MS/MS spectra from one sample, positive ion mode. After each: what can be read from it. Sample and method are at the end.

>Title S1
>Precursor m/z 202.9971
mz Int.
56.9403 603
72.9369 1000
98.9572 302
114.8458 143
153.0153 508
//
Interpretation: Reads as inorganic or metal-containing ion. (p = 0.65). Retention time: 1515 s. CE 20.

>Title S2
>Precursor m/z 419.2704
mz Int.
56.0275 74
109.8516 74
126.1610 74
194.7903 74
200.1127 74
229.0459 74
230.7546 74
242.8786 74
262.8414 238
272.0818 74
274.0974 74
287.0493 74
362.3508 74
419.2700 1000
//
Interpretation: Tentative composition C23H40NaO5+. This ion alone may not settle the call. Retention time: 1515 s. CE 20.

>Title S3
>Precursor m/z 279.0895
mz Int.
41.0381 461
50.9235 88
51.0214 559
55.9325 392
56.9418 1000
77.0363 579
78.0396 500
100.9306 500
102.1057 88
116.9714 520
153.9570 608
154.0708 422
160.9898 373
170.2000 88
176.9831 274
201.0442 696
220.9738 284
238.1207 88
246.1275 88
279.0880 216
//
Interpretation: Precursor loses C6H6 to 201.0442. Fragments with one fitting formula: 41.0381 C3H5+. Retention time: 1515 s. CE 20.

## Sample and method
Organism or sample type: Homo sapiens
Acquired on: Bruker TIMS tof MS
Preparation in this study: Urine centrifuged, passed through 10 kDa FASP membrane (filtrate and residue collected) or left untreated, water-diluted; reversed-phase C18 LC, Bruker timsTOF/QTOF, positive mode, auto-MS/MS.
Material: urine
Extract: untreated raw urine
Run details: chromatography: Reversed phase; Bruker Intensity Solo 1.8 C18-2 (2.1 × 100 mm 1.8 μm 90 Å); sample source: Urine
Study: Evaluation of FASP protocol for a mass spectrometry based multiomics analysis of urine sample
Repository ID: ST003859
